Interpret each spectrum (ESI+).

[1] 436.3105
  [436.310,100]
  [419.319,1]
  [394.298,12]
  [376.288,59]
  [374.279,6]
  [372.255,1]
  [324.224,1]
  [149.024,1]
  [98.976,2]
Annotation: Mass differences fit C2H2O to 394.298, C2H4O2 to 376.288. RT = 4.6 min

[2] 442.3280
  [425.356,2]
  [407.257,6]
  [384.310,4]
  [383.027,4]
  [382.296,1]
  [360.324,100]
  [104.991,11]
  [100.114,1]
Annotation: Tentative formulas, best first: C23H44N3O5+, score 0.10. RT = 4.6 min

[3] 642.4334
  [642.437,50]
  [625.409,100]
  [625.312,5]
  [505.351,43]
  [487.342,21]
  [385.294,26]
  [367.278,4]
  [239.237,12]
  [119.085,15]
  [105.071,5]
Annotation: Tentative formulas, best first: C38H60NO7+, score 0.34; C33H60N3O9+, score 0.19. Mass differences fit NH3 to 625.409. Low-mass fragments fit 105.071 C8H9+. RT = 4.7 min

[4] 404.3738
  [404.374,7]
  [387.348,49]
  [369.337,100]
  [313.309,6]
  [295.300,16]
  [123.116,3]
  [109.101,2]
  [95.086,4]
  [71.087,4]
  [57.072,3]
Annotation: Tentatively the lipid MG 20:0 (C23H46O4, [M+NH4]+). RT = 4.8 min.
Fragment ions: 404.374 = precursor | 387.348 = C23H47O4+ loss of NH3 | 369.337 = C23H45O3+ loss of H2O + NH3 | 313.309 = C20H41O2+ loss of C3H9NO2 | 295.300 = C20H39O+ loss of C3H11NO3 | 95.086 = C7H11+

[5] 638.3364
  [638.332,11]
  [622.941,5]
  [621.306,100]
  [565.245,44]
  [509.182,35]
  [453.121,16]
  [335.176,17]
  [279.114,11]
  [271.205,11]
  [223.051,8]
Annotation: Best ion formula, uncertain: C33H54NO7P2+. RT = 4.8 min.
Candidates for C33H50O7P2 [M+NH4]+, with the chance of each: CC(C)(C)c1ccc(OP2OCC3(CO2)COP(=O)(Oc2ccc(C(C)(C)C)cc2C(C)(C)C)OC3)c(C(C)(C)C)c1, p=0.39 | other, p=0.61
Fragment ions: 638.332 = precursor | 621.306 = C33H51O7P2+ loss of NH3 | 565.245 = C29H43O7P2+ loss of C4H11N | 509.182 = C25H35O7P2+ loss of C8H19N | 453.121 = C21H27O7P2+ loss of C12H27N | 271.205 = C19H27O+

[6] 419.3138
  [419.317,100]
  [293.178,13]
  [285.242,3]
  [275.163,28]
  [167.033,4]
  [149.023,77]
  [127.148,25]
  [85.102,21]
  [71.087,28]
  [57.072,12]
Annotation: Tentatively Diisononyl phthalate, CC(C)CCCCCCOC(=O)c1ccccc1C(=O)OCCCCCCC(C)C or a related isomer (C26H42O4, [M+H]+). Likely class: Benzene and substituted derivatives. RT = 4.8 min.
Candidates for C26H42O4 [M+H]+, with the chance of each: Diisononyl phthalate, CC(C)CCCCCCOC(=O)c1ccccc1C(=O)OCCCCCCC(C)C, p=0.54 | Bis(3,5,5-trimethylhexyl) phthalate, CC(CCOC(=O)c1ccccc1C(=O)OCCC(C)CC(C)(C)C)CC(C)(C)C, p=0.08 | other, p=0.38
Fragment ions: 419.317 = precursor | 275.163 = C17H23O3+ loss of C9H20O | 167.033 = C8H7O4+ | 149.023 = C8H5O3+ | 127.148 = C9H19+ | 85.102 = C6H13+ | 71.087 = C5H11+

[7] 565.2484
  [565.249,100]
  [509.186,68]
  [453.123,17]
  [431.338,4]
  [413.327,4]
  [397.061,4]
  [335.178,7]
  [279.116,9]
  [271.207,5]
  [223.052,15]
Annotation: Best ion formula, uncertain: C29H43O7P2+. RT = 4.8 min.
Fragment ions: 565.249 = precursor | 509.186 = C25H35O7P2+ loss of C4H8 | 453.123 = C21H27O7P2+ loss of C8H16 | 397.061 = C17H19O7P2+ loss of C12H24 | 271.207 = C19H27O+ | 223.052 = C11H12O3P+

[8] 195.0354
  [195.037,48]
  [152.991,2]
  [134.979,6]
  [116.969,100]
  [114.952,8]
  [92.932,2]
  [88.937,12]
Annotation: Reads as inorganic or metal-containing ion. RT = 5.0 min

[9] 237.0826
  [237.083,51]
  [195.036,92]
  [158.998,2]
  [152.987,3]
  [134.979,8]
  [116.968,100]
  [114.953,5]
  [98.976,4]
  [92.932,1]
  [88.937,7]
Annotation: Probably not a sample metabolite as such: calcium adduct ion, CaC8H21O3S+. RT = 5.0 min

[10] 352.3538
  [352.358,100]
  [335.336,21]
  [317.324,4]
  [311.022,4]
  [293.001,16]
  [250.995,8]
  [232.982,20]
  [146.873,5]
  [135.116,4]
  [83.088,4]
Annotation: Best ion formula, uncertain: C23H46NO+. This scan alone may not settle the call. RT = 5.0 min

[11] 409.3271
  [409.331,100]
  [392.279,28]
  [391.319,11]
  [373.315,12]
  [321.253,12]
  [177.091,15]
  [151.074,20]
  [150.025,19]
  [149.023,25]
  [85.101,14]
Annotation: Best ion formula, uncertain: C25H45O4+. This scan alone may not settle the call. RT = 5.0 min

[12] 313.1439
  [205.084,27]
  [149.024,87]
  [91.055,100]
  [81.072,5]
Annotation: Likely Benzyl butyl phthalate, CCCCOC(=O)c1ccccc1C(=O)OCc1ccccc1 or a close isomer (C19H20O4, [M+H]+). Likely class: Benzene and substituted derivatives. RT = 5.1 min.
Candidates for C19H20O4 [M+H]+, with the chance of each: Benzyl butyl phthalate, CCCCOC(=O)c1ccccc1C(=O)OCc1ccccc1, p=0.45 | other, p=0.55
Fragment ions: 149.024 = C8H5O3+ loss of C11H16O | 91.055 = C7H7+

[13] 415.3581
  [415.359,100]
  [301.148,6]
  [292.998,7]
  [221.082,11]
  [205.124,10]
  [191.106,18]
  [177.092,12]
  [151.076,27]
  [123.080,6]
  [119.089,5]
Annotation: Best ion formula, uncertain: C28H47O2+. This scan alone may not settle the call. RT = 5.2 min.
Candidates for C28H46O2 [M+H]+, with the chance of each: CC(C)=CCCC(C)CCCC(C)CCCC1(C)CCc2cc(O)c(C)c(C)c2O1, p=0.11 | CC(C)=CCCC(C)CCCC(C)CCCC1(C)CCc2c(C)c(O)cc(C)c2O1, p=0.10 | CC(=CCCC(C)CCCC1(C)CCc2c(C)c(O)cc(C)c2O1)CCCC(C)C, p=0.09 | CC(=CCCC(C)CCCC1(C)CCc2cc(O)c(C)c(C)c2O1)CCCC(C)C, p=0.09 | CC(=CCCC1(C)CCc2cc(O)c(C)c(C)c2O1)CCCC(C)CCCC(C)C, p=0.07 | other, p=0.54
Fragment ions: 415.359 = precursor | 205.124 = C13H17O2+ | 191.106 = C12H15O2+ | 177.092 = C11H13O2+ | 151.076 = C9H11O2+ | 123.080 = C8H11O+

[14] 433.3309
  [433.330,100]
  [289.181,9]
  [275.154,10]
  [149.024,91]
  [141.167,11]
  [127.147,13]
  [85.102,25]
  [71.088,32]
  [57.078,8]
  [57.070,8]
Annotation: Likely formula C27H44O4 ([M+H]+, ion C27H45O4+). Likely class: Benzene and substituted derivatives. RT = 5.2 min.
Candidates for C27H44O4 [M+H]+, with the chance of each: 2-O-decyl 1-O-nonyl benzene-1,2-dicarboxylate, CCCCCCCCCCOC(=O)c1ccccc1C(=O)OCCCCCCCCC, p=0.30 | CC(C)CCCCCCCOC(=O)c1ccccc1C(=O)OCCCCCCC(C)C, p=0.03 | CC(CCCOC(=O)c1ccccc1C(=O)OCCC(C)CC(C)(C)C)CC(C)(C)C (in silico), p=0.03 | other, p=0.64
Fragment ions: 433.330 = precursor | 289.181 = C18H25O3+ loss of C9H20O | 149.024 = C8H5O3+ | 127.147 = C9H19+ | 85.102 = C6H13+ | 57.070 = C4H9+

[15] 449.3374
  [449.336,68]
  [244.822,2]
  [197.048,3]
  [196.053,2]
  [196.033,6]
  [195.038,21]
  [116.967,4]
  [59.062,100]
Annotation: Best ion formula, uncertain: C29H46NaO2+. This ion alone may not settle the call. Some main peaks are unassigned, so the spectrum may be mixed. RT = 5.2 min

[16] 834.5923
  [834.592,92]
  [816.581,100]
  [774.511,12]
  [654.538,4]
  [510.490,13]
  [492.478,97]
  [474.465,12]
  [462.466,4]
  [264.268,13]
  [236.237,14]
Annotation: Tentatively the lipid Hex2Cer 32:1;O2 (C44H83NO13, [M+H]+). RT = 5.3 min.
Fragment ions: 834.592 = precursor | 816.581 = C44H82NO12+ loss of H2O | 510.490 = C32H64NO3+ | 492.478 = C32H62NO2+ | 474.465 = C32H60NO+ | 264.268 = C18H34N+ | 236.237 = C16H30N+

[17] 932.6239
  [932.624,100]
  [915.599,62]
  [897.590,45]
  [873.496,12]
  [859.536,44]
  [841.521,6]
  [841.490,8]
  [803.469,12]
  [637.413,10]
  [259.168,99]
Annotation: Mass differences fit NH3 to 915.599, H2O + NH3 to 897.590. RT = 5.3 min

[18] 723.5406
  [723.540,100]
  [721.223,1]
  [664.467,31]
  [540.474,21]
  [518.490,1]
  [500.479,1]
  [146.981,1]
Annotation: Tentatively the lipid SM 34:2;O2 (C39H77N2O6P, [M+Na]+). RT = 5.4 min.
Fragment ions: 723.540 = precursor | 664.467 = C36H68NNaO6P+ loss of C3H9N

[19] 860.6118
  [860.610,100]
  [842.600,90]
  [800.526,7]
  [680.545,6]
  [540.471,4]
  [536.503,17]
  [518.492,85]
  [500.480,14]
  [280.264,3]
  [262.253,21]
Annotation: Tentatively the lipid Hex2Cer 34:2;O2 (C46H85NO13, [M+H]+). RT = 5.4 min.
Fragment ions: 860.610 = precursor | 842.600 = C46H84NO12+ loss of H2O | 680.545 = C40H74NO7+ loss of C6H12O6 | 536.503 = C34H66NO3+ | 518.492 = C34H64NO2+ | 262.253 = C18H32N+

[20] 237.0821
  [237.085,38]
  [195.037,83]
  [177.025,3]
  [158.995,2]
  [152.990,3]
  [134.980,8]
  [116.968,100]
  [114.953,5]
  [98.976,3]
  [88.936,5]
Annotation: Probably not a sample metabolite as such: calcium adduct ion, CaC8H21O3S+. RT = 5.4 min

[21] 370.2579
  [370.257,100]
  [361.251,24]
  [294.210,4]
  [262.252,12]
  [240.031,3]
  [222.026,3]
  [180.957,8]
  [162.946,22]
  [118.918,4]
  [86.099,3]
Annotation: Best ion formula, uncertain: C20H36NO5+. The call may need more than this one scan. RT = 5.4 min

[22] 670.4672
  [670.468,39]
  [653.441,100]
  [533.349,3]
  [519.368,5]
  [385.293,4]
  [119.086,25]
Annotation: Likely formula C40H60O7 ([M+NH4]+, ion C40H64NO7+). RT = 5.5 min.
Candidates for C40H60O7 [M+NH4]+, with the chance of each: CCCCCCCCCCCCCCCCCC(=O)OCC(O)C1OC(c2ccc(C)cc2)OC2COC(c3ccc(C)cc3)OC21, p=0.30 | CCCCCCCCCCCCCCCCCC(=O)OCC(O)C1OC(c2ccc(C)c(C)c2)OC2COC(c3ccccc3)OC21 (in silico), p=0.03 | CCCCCCCCCCCCCCCC(=O)OCC(O)C1OC(c2ccc(CC)cc2)OC2COC(c3ccc(CC)cc3)OC21 (in silico), p=0.03 | other, p=0.64
Fragment ions: 670.468 = precursor | 653.441 = C40H61O7+ loss of NH3 | 519.368 = C31H51O6+ loss of C9H13NO | 119.086 = C9H11+

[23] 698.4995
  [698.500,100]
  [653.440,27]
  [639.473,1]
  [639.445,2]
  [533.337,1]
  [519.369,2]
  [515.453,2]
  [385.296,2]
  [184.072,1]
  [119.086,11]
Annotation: Tentative formulas, best first: C42H68NO7+, score 0.42. Mass differences fit C2H7N to 653.440. Low-mass fragments fit 119.086 C9H11+. RT = 5.5 min

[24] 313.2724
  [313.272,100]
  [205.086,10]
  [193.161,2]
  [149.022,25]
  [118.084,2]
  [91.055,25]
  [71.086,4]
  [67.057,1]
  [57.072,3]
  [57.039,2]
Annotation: Low-mass fragments fit 91.055 C7H7+, 71.086 C5H11+. Commonly read as 91.055 (benzyl or tropylium), though other structures fit. RT = 5.7 min

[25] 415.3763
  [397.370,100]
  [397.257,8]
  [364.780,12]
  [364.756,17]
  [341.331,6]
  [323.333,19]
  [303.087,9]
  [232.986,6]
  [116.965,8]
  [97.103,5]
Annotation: Tentatively the lipid MG 22:0 (C25H50O4, [M+H]+). This scan alone may not settle the call. RT = 5.7 min.
Fragment ions: 397.370 = C25H49O3+ loss of H2O | 323.333 = C22H43O+ loss of C3H8O3

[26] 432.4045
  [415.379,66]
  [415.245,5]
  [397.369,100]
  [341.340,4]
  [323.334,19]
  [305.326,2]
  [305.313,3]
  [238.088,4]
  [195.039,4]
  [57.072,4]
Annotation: Tentatively the lipid MG 22:0 (C25H50O4, [M+NH4]+). RT = 5.7 min.
Fragment ions: 415.379 = C25H51O4+ loss of NH3 | 397.369 = C25H49O3+ loss of H2O + NH3 | 341.340 = C22H45O2+ loss of C3H9NO2 | 323.334 = C22H43O+ loss of C3H11NO3

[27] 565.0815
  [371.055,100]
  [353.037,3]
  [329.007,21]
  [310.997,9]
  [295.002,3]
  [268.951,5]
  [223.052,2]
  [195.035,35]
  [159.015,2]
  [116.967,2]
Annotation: Tentative formulas, best first: C27H22N2O8PS+, score 0.11. RT = 5.7 min

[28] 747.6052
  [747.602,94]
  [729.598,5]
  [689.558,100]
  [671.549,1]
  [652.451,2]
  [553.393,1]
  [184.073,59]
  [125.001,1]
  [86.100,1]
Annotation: Probably SM 36:1;O3, C41H83N2O7P, as [M+H]+. This scan alone may not settle the call. RT = 5.7 min.
Fragment ions: 747.602 = precursor | 689.558 = C38H78N2O6P+ loss of C3H6O | 184.073 = C5H15NO4P+

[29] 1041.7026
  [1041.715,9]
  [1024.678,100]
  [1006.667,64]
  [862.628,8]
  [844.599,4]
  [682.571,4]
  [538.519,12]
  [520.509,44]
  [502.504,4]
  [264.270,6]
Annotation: Likely formula C52H97NO18 ([M+NH4]+, ion C52H101N2O18+). Likely class: Sphingolipids. RT = 5.8 min.
Candidates for C52H97NO18 [M+NH4]+, with the chance of each: CCCCCCCCCCCCCC=CC(O)C(COC1OC(CO)C(OC2OC(CO)C(OC3OC(CO)C(O)C(O)C3O)C(O)C2O)C(O)C1O)NC(=O)CCCCCCCCCCCCCCC, p=0.30 | iGb3Cer d18:0/16:1, CCCCCCCCCC=CCCCCC(=O)NC(COC1OC(CO)C(OC2OC(CO)C(O)C(OC3OC(CO)C(O)C(O)C3O)C2O)C(O)C1O)C(O)CCCCCCCCCCCCCCC, p=0.09 | CCCCCCCCCCCCCC=CC(O)C(COC1OC(COC2OC(COC3OC(CO)C(O)C(O)C3O)C(O)C(O)C2O)C(O)C(O)C1O)NC(=O)CCCCCCCCCCCCCCC, p=0.06 | CCCCCCCCCCC=CCCCCCCCCCCCC(=O)NC(COC1OC(CO)C(OC2OC(CO)C(OC3OC(CO)C(O)C(O)C3O)C(O)C2O)C(O)C1O)C(O)CCCCCCC, p=0.03 | other, p=0.52
Fragment ions: 1041.715 = precursor | 1024.678 = C52H98NO18+ loss of NH3 | 1006.667 = C52H96NO17+ loss of H2O + NH3 | 862.628 = C46H88NO13+ loss of C6H13NO5 | 264.270 = C18H34N+

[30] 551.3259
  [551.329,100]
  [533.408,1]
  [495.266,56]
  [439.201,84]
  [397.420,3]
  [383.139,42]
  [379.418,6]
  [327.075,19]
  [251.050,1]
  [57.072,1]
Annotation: [M+H]+ of C34H47O4P; best candidate, uncertain: bis(2,4-ditert-butylphenyl) phenyl phosphate, CC(C)(C)c1ccc(OP(=O)(Oc2ccccc2)Oc2ccc(C(C)(C)C)cc2C(C)(C)C)c(C(C)(C)C)c1. Likely class: Organic phosphoric acids and derivatives. RT = 5.8 min.
Candidates for C34H47O4P [M+H]+, with the chance of each: bis(2,4-ditert-butylphenyl) phenyl phosphate, CC(C)(C)c1ccc(OP(=O)(Oc2ccccc2)Oc2ccc(C(C)(C)C)cc2C(C)(C)C)c(C(C)(C)C)c1, p=0.55 | other, p=0.45
Fragment ions: 551.329 = precursor | 495.266 = C30H40O4P+ loss of C4H8 | 439.201 = C26H32O4P+ loss of C8H16 | 383.139 = C22H24O4P+ loss of C12H24

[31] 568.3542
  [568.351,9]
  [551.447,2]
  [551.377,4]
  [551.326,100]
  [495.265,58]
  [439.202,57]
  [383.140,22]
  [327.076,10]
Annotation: Likely formula C34H47O4P ([M+NH4]+, ion C34H51NO4P+). RT = 5.8 min.
Candidates for C34H47O4P [M+NH4]+, with the chance of each: bis(2,4-ditert-butylphenyl) phenyl phosphate, CC(C)(C)c1ccc(OP(=O)(Oc2ccccc2)Oc2ccc(C(C)(C)C)cc2C(C)(C)C)c(C(C)(C)C)c1, p=0.22 | CC(C)(C)c1ccc(OP(=O)(Oc2ccc(C(C)(C)C)cc2)Oc2ccc(C(C)(C)C)cc2C(C)(C)C)cc1 (in silico), p=0.12 | other, p=0.66
Fragment ions: 568.351 = precursor | 551.326 = C34H48O4P+ loss of NH3 | 495.265 = C30H40O4P+ loss of C4H11N | 439.202 = C26H32O4P+ loss of C8H19N | 383.140 = C22H24O4P+ loss of C12H27N | 327.076 = C18H16O4P+

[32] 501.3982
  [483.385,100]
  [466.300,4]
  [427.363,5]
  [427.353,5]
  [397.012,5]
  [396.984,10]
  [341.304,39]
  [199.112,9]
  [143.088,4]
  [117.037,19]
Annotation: Tentative formulas, best first: C29H57O4S+, score 0.36. Mass differences fit H2O to 483.385. RT = 5.8 min

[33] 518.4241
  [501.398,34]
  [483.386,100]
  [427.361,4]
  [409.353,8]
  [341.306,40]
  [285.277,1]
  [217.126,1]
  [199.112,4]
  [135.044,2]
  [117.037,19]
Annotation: Tentative formulas, best first: C29H60NO4S+, score 0.68; C32H56NO4+, score 0.32. If C29H60NO4S+: assigned ions: 501.398 C29H57O4S+, 483.386 C29H55O3S+, 409.353 C26H49OS+, 341.306 C21H41O3+, 117.037 C5H9OS+. Mass differences fit NH3 to 501.398, H2O + NH3 to 483.386. RT = 5.8 min

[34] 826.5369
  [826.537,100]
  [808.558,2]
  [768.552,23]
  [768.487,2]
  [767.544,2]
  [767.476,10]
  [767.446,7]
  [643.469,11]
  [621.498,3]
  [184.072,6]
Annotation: Best ion formula, uncertain: C48H77NO8P+. RT = 5.9 min

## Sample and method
Organism or sample type: Homo sapiens
This injection: method: positive mode QTOF; material: fasted plasma; clinical group: healthy control
Study: Metabolomics Workbench ST000664 - GNPS - Nutritional Psychiatric Illness Studies
